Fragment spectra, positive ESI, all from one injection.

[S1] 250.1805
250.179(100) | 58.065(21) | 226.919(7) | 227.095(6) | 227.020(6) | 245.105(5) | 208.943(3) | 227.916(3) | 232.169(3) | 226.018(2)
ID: Tentatively N,O-Desmethyltramadol, CN(C)CC1CCCCC1(O)c1cccc(O)c1 (C15H23NO2, [M+H]+). Energy setting: 10.

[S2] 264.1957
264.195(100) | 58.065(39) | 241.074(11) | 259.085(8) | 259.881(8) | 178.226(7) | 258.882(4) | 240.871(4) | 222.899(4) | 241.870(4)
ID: [M+H]+ of C16H25NO2; a weak lead is Tramadol, COc1cccc(C2(O)CCCCC2CN(C)C)c1 or something close to it. Energy setting: 10.

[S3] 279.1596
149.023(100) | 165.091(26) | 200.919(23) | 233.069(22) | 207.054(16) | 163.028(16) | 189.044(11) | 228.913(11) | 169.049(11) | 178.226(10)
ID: Likely formula C16H22O4 ([M+H]+, ion C16H23O4+). Likely class: Benzene and substituted derivatives. (p = 0.90). Energy setting: 30.
Ranked candidates for C16H22O4 [M+H]+: 0.24 Dibutyl phthalate, CCCCOC(=O)c1ccccc1C(=O)OCCCC | 0.06 Diisobutyl phthalate, CC(C)COC(=O)c1ccccc1C(=O)OCC(C)C | 0.06 Octyl hydrogen phthalate, CCCCCCCCOC(=O)c1ccccc1C(=O)O | 0.64 other
Peak assignments: 149.023: C8H5O3+ | 165.091: C10H13O2+ | 169.049: C8H9O4+

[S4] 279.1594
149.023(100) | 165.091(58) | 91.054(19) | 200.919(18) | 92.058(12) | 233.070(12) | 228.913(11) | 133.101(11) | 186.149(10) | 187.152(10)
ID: Likely formula C16H22O4 ([M+H]+, ion C16H23O4+). Likely class: Benzene and substituted derivatives. (p = 0.77). Energy setting: 30.
Ranked candidates for C16H22O4 [M+H]+: 0.24 Dibutyl phthalate, CCCCOC(=O)c1ccccc1C(=O)OCCCC | 0.06 Octyl hydrogen phthalate, CCCCCCCCOC(=O)c1ccccc1C(=O)O | 0.04 Diisobutyl phthalate, CC(C)COC(=O)c1ccccc1C(=O)OCC(C)C | 0.66 other
Peak assignments: 91.054: C7H7+ | 133.101: C10H13+ | 149.023: C8H5O3+ | 165.091: C10H13O2+

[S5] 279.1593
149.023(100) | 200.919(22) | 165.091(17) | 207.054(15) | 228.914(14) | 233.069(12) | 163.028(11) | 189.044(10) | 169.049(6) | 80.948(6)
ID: Likely formula C16H22O4 ([M+H]+, ion C16H23O4+). (p = 0.79). Energy setting: 30.
Ranked candidates for C16H22O4 [M+H]+: 0.13 O=C1CCC2(CC1)OOC1(O2)C2CC3CC(C2)CC1C3 | 0.07 Dibutyl phthalate, CCCCOC(=O)c1ccccc1C(=O)OCCCC | 0.80 other
Peak assignments: 149.023: C8H5O3+ | 165.091: C10H13O2+ | 169.049: C8H9O4+

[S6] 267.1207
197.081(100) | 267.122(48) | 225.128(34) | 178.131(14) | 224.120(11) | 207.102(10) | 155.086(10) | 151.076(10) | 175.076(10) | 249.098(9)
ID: Tentative composition C12H20NaO5+. The call may need more than this one scan. (p = 0.54). Energy setting: 30.
Peak assignments: 151.076: C9H11O2+ | 175.076: C11H11O2+ (loss of CH9NaO3) | 197.081: C10H13O4+ (loss of C2H7NaO) | 207.102: C12H15O3+ (loss of H5NaO2) | 267.122: C12H20NaO5+ precursor

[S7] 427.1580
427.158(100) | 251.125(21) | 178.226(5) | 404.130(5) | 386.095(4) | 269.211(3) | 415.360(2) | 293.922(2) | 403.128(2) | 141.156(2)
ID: Tentative composition C18H28NaO10+. (p = 0.66). Energy setting: 10.
Peak assignments: 251.125: C12H20NaO4+ | 427.158: C18H28NaO10+ precursor

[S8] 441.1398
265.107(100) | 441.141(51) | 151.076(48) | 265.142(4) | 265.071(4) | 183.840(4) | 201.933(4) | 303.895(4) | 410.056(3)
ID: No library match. Formula candidates: C20H25O11+, score 0.78. The first would be C20H24O11 as [M+H]+. Assuming C20H25O11+: fragments: 265.107 C14H17O5+, 265.071 C13H13O6+, 151.076 C9H11O2+. Losses from the precursor: C6H8O6 to 265.107. Energy setting: 10.

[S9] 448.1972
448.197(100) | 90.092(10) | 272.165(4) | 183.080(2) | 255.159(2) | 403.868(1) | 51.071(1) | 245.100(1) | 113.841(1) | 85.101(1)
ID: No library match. Formula: undetermined. Losses from the precursor: C6H8O6 to 272.165. By mass alone: 90.092 C4H12NO+, 85.101 C6H13+. Energy setting: 10.

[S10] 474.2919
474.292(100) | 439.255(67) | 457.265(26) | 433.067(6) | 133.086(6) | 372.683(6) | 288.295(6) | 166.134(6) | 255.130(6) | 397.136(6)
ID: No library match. Formula candidates: C21H40N5O7+, score 0.25. Losses from the precursor: NH3 to 457.265, H2O + NH3 to 439.255. By mass alone: 166.134 C9H16N3+, 133.086 C6H13O3+. Energy setting: 10.

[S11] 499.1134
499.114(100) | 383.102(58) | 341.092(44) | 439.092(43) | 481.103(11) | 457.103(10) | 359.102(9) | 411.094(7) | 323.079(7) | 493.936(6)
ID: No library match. Formula: undetermined. Losses from the precursor: H2O to 481.103, C2H2O to 457.103, C2H4O2 to 439.092. Energy setting: 10.

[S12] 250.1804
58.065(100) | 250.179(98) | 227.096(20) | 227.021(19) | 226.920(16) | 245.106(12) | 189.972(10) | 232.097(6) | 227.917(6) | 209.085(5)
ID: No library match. Formula candidates: C15H24NO2+, score 0.21. By mass alone: 58.065 C3H8N+. Energy setting: 15.

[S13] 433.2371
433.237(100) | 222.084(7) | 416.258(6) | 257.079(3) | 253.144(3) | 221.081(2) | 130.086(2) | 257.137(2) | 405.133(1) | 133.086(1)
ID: Tentative composition C20H37N2O6S+. This scan alone may not settle the call. Energy setting: 15.

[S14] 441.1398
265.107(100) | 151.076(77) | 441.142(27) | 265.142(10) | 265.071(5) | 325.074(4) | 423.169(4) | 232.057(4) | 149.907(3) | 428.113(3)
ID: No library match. Formula: undetermined. Losses from the precursor: C6H8O6 to 265.107. By mass alone: 151.076 C9H11O2+. Energy setting: 15.

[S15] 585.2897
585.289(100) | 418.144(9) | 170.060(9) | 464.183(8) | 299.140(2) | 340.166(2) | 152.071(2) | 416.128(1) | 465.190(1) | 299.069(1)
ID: Tentative composition C24H50KO13+. This ion alone may not settle the call. Energy setting: 25.

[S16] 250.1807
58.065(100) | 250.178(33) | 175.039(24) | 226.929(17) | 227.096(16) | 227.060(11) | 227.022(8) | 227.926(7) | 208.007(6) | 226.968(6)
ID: Tentatively N,O-Desmethyltramadol, CN(C)CC1CCCCC1(O)c1cccc(O)c1 (C15H23NO2, [M+H]+). (p = 0.56). Energy setting: 20.
Ranked candidates for C15H23NO2 [M+H]+: 0.56 N,O-Desmethyltramadol, CN(C)CC1CCCCC1(O)c1cccc(O)c1 | 0.04 COc1cccc(C2(O)CCCC2CN(C)C)c1 | 0.40 other
Peak assignments: 58.065: C3H8N+ | 250.178: C15H24NO2+ precursor

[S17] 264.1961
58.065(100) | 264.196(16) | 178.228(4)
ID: [M+H]+ of C16H25NO2; a weak lead is Tramadol, COc1cccc(C2(O)CCCCC2CN(C)C)c1 or something close to it. This scan alone may not settle the call. (p = 0.58). Energy setting: 20.
Ranked candidates for C16H25NO2 [M+H]+: 0.41 Tramadol, COc1cccc(C2(O)CCCCC2CN(C)C)c1 | 0.13 Desvenlafaxine, CN(C)CC(c1ccc(O)cc1)C1(O)CCCCC1 | 0.04 CC1CCCC(CN(C)C)C1(O)c1cccc(O)c1 | 0.03 CC1CCC(CN(C)C)C(O)(c2cccc(O)c2)C1 | 0.39 other
Peak assignments: 58.065: C3H8N+ | 264.196: C16H26NO2+ precursor

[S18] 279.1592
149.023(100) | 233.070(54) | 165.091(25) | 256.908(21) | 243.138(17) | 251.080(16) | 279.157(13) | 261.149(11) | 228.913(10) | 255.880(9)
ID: Likely formula C16H22O4 ([M+H]+, ion C16H23O4+). (p = 0.90). Energy setting: 20.
Ranked candidates for C16H22O4 [M+H]+: 0.24 Dibutyl phthalate, CCCCOC(=O)c1ccccc1C(=O)OCCCC | 0.04 Octyl hydrogen phthalate, CCCCCCCCOC(=O)c1ccccc1C(=O)O | 0.04 Diisobutyl phthalate, CC(C)COC(=O)c1ccccc1C(=O)OCC(C)C | 0.03 Butyl isobutyl phthalate, CCCCOC(=O)c1ccccc1C(=O)OCC(C)C | 0.65 other
Peak assignments: 149.023: C8H5O3+ | 165.091: C10H13O2+ | 243.138: C16H19O2+ (loss of 2 H2O) | 261.149: C16H21O3+ (loss of H2O) | 279.157: C16H23O4+ precursor

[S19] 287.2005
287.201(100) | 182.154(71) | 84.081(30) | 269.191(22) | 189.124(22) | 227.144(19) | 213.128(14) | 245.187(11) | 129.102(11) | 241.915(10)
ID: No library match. Formula: undetermined. Losses from the precursor: H2O to 269.191. By mass alone: 84.081 C5H10N+. Energy setting: 20.

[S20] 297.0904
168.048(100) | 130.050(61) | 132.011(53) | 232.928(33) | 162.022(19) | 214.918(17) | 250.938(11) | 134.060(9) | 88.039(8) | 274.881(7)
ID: Tentative composition C13H17N2O4S+. Likely class: Carboxylic acids and derivatives. (p = 0.77). Energy setting: 20.
Peak assignments: 88.039: C3H6NO2+ | 130.050: C5H8NO3+ | 132.011: C4H6NO2S+ | 134.060: C8H8NO+ | 162.022: C5H8NO3S+ | 168.048: C8H10NOS+

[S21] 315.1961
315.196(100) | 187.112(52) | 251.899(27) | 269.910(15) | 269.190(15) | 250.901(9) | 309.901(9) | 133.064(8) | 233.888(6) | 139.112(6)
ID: [M+H]+ of C20H26O3; a weak lead is CC(C)c1ccc2c(c1)C(=O)CC1C(C)(C(=O)O)CCCC21C or something close to it. (p = 0.67). Energy setting: 20.
Ranked candidates for C20H26O3 [M+H]+: 0.46 CC(C)c1ccc2c(c1)C(=O)CC1C(C)(C(=O)O)CCCC21C | 0.05 CC(C)c1ccc2c(c1)C(=O)CC1C(C)(OC=O)CCCC21C | 0.03 12-Oxograndiflorenic acid, C=C1CC23CCC4C(C)(C(=O)O)CCCC4(C)C2=CC(=O)C1C3 | 0.03 CC(C)c1ccc2c(c1)C(=O)CC1(C)C(C(=O)O)CCCC21C | 0.03 C=CCOc1ccc2c(c1)C1(C)CCCC(C)(C(=O)O)C1CC2 | 0.40 other
Peak assignments: 133.064: C9H9O+ | 139.112: C9H15O+ | 187.112: C13H15O+ | 269.190: C19H25O+ (loss of CH2O2) | 315.196: C20H27O3+ precursor

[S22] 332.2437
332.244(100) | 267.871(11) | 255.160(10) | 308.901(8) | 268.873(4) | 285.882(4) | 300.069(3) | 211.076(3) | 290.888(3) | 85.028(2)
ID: The ion is C17H34NO5+. This scan alone may not settle the call. Energy setting: 20.

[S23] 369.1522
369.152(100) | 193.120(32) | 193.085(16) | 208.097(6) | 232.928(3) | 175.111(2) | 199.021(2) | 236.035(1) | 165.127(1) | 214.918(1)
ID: Tentative composition C16H26NaO8+. This scan alone may not settle the call. (p = 0.83). Energy setting: 20.
Peak assignments: 175.111: C12H15O+ | 193.085: C11H13O3+ | 193.120: C10H18NaO2+ | 199.021: C6H8NaO6+ | 369.152: C16H26NaO8+ precursor

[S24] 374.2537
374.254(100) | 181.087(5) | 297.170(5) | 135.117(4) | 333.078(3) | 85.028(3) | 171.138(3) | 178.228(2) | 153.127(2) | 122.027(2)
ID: The ion is C19H36NO6+. This scan alone may not settle the call. (p = 0.95). Energy setting: 20.
Peak assignments: 85.028: C4H5O2+ | 135.117: C10H15+ | 153.127: C10H17O+ | 171.138: C10H19O2+ | 181.087: C10H13O3+ | 297.170: C16H25O5+ (loss of C3H11NO) | 374.254: C19H36NO6+ precursor

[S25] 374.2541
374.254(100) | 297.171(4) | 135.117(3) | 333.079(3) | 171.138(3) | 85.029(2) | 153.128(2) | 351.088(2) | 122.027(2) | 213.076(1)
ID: The ion is C19H36NO6+. This scan alone may not settle the call. Energy setting: 20.

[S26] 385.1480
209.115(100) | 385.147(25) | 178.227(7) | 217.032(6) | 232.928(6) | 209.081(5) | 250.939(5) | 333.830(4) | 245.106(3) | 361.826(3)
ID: Likely formula C16H26O9 ([M+Na]+, ion C16H26NaO9+). This scan alone may not settle the call. (p = 0.73). Energy setting: 20.
Peak assignments: 209.081: C11H13O4+ | 209.115: C10H18NaO3+ | 217.032: C6H10NaO7+ | 385.147: C16H26NaO9+ precursor

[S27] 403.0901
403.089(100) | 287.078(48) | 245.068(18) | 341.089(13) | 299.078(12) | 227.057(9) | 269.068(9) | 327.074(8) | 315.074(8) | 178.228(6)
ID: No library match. Formula candidates: C12H20N4NaO8S+, score 0.17. Losses from the precursor: C6H8O6 to 227.057. Energy setting: 20.

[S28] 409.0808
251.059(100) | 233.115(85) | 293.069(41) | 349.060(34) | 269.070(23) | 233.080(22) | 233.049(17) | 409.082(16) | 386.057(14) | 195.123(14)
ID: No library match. Formula: undetermined. Losses from the precursor: C2H4O2 to 349.060, C6H8O6 to 233.049. Energy setting: 20.

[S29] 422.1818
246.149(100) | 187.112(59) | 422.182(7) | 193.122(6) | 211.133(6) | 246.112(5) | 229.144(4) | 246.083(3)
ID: Tentative composition C21H28NO8+. This ion alone may not settle the call. (p = 0.89). Energy setting: 20.
Peak assignments: 187.112: C13H15O+ | 193.122: C12H17O2+ | 211.133: C12H19O3+ | 246.112: C14H16NO3+ | 246.149: C15H20NO2+ | 422.182: C21H28NO8+ precursor

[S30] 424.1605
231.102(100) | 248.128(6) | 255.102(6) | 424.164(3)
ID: [M+NH4]+ of C20H22O9; a weak lead is O=C(O)C1OC(Oc2cc(O)cc(CCc3cccc(O)c3)c2)C(O)C(O)C1O or something close to it. (p = 0.52). Energy setting: 20.
Ranked candidates for C20H22O9 [M+NH4]+: 0.28 O=C(O)C1OC(Oc2cccc(CCc3cc(O)cc(O)c3)c2)C(O)C(O)C1O | 0.19 O=C(O)C1OC(Oc2cc(O)cc(CCc3cccc(O)c3)c2)C(O)C(O)C1O | 0.11 O=C(O)C1OC(Oc2cc(O)cc(CCc3ccccc3O)c2)C(O)C(O)C1O | 0.07 dihydroresveratrol-3-O-glucuronide, O=C(O)C1OC(Oc2cc(O)cc(CCc3ccc(O)cc3)c2)C(O)C(O)C1O | 0.35 other
Peak assignments: 231.102: C14H15O3+ | 248.128: C14H18NO3+ | 255.102: C16H15O3+ | 424.164: C20H26NO9+ precursor

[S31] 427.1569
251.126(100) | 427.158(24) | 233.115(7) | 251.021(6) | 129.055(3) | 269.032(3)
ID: Likely formula C18H28O10 ([M+Na]+, ion C18H28NaO10+). (p = 0.79). Energy setting: 20.
Peak assignments: 233.115: C12H18NaO3+ | 251.126: C12H20NaO4+ | 427.158: C18H28NaO10+ precursor

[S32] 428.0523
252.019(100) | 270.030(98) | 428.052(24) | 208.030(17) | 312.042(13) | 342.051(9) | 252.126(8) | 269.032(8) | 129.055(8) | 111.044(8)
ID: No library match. Formula: undetermined. Losses from the precursor: C6H8O6 to 252.019. By mass alone: 129.055 C6H9O3+, 111.044 C6H7O2+. Energy setting: 20.

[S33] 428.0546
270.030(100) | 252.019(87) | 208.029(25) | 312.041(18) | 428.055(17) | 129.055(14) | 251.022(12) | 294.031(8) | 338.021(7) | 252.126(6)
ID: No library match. Formula: undetermined. By mass alone: 129.055 C6H9O3+. Energy setting: 20.

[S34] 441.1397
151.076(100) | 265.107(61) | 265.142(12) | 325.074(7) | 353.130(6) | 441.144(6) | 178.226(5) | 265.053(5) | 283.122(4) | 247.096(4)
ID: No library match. Formula: undetermined. Losses from the precursor: C6H8O6 to 265.107. By mass alone: 151.076 C9H11O2+. Energy setting: 20.

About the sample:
Organism listed for the study: Homo sapiens
Project: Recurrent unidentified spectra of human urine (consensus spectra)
